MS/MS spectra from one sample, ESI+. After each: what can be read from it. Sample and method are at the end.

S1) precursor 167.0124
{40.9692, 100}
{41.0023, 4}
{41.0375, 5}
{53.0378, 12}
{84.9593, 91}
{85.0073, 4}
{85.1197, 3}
Reads as inorganic or metal-containing ion. Elutes at 1.8 min.

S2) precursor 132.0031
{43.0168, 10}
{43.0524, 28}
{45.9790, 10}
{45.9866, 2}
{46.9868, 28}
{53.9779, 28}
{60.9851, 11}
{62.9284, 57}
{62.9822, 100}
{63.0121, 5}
Reads as inorganic or metal-containing ion. A better scan would help confirm this. Elutes at 1.9 min.

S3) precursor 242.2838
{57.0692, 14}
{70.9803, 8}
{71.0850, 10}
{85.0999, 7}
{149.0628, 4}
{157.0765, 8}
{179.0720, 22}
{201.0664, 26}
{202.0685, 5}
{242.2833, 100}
Best ion formula, uncertain: C16H36N+. Elutes at 1.9 min.

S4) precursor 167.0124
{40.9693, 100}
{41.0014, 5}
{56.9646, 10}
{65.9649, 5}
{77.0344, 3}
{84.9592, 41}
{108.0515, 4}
Reads as inorganic or metal-containing ion. Elutes at 1.9 min.

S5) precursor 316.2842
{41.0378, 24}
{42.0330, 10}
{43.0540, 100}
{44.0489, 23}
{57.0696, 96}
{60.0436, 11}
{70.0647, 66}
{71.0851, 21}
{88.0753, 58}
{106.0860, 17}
Ion C18H38NO3+, likely [M+H]+ of C18H37NO3; structure open. Elutes at 1.7 min.
Peak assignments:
  106.0860: C4H12NO2+
  88.0753: C4H10NO+
  71.0851: C5H11+
  70.0647: C4H8N+
  60.0436: C2H6NO+
  57.0696: C4H9+
  44.0489: C2H6N+
  43.0540: C3H7+
  42.0330: C2H4N+
  41.0378: C3H5+

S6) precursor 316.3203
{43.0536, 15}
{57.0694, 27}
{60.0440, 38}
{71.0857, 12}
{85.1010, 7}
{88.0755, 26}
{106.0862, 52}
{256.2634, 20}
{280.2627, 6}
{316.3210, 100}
Ion C19H42NO2+, likely [M+H]+ of C19H41NO2; structure open. Elutes at 1.7 min.
Peak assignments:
  316.3210: C19H42NO2+ precursor
  256.2634: C16H34NO+ loss of C3H8O
  106.0862: C4H12NO2+
  88.0755: C4H10NO+
  85.1010: C6H13+
  71.0857: C5H11+
  60.0440: C2H6NO+
  57.0694: C4H9+
  43.0536: C3H7+
Ranked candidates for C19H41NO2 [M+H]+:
  2-[2-hydroxyethyl(pentadecyl)amino]ethanol, CCCCCCCCCCCCCCCN(CCO)CCO (0.30)
  none of these (0.70)

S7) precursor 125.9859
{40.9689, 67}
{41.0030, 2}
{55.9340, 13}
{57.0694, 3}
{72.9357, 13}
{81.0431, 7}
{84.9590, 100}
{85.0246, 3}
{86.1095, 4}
Reads as inorganic or metal-containing ion. Elutes at 1.9 min.

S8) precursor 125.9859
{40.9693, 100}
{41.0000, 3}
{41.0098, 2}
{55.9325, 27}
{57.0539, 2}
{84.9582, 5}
Reads as inorganic or metal-containing ion. Elutes at 1.7 min.

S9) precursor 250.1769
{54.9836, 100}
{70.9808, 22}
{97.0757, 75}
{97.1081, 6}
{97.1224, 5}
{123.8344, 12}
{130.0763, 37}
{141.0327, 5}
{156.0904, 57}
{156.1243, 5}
The ion is C13H25NNaO2+. This ion alone may not settle the call. Some main peaks are unassigned, so the spectrum may be mixed. Elutes at 1.9 min.

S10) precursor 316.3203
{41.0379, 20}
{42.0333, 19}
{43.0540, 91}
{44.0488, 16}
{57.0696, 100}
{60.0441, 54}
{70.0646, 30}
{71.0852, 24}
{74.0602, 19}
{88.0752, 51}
Ion C19H42NO2+, likely [M+H]+ of C19H41NO2; structure open. Class: Organonitrogen compounds. Elutes at 1.7 min.
Peak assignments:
  88.0752: C4H10NO+
  74.0602: C3H8NO+
  71.0852: C5H11+
  70.0646: C4H8N+
  60.0441: C2H6NO+
  57.0696: C4H9+
  44.0488: C2H6N+
  43.0540: C3H7+
  42.0333: C2H4N+
  41.0379: C3H5+
Ranked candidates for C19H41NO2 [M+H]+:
  2-[2-hydroxyethyl(pentadecyl)amino]ethanol, CCCCCCCCCCCCCCCN(CCO)CCO (0.35)
  none of these (0.65)

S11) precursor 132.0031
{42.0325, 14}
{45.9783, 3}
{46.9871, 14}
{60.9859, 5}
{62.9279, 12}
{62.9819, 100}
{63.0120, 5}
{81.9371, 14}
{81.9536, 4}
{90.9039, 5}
Reads as inorganic or metal-containing ion. Elutes at 1.8 min.

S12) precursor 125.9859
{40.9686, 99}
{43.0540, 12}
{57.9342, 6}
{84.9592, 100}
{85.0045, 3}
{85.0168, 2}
Reads as inorganic or metal-containing ion. A better scan would help confirm this. Elutes at 1.9 min.

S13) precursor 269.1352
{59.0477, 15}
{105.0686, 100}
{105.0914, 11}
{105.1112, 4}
Ion C12H22NaO5+, likely [M+Na]+ of C12H22O5; structure open. This ion alone may not settle the call. Elutes at 1.6 min.
Peak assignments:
  105.0914: C5H13O2+
  105.0686: C8H9+

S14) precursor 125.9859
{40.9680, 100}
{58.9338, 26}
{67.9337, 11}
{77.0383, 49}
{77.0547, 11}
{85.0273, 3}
Reads as inorganic or metal-containing ion. A better scan would help confirm this. Elutes at 1.9 min.

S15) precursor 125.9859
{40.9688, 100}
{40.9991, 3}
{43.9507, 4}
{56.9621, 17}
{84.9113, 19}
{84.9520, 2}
Reads as inorganic or metal-containing ion. Elutes at 1.9 min.

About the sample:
Organism or sample type: Thapsia garganica
Preparation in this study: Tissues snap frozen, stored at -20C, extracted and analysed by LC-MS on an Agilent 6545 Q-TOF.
Project: Thapsia Chemical Defense
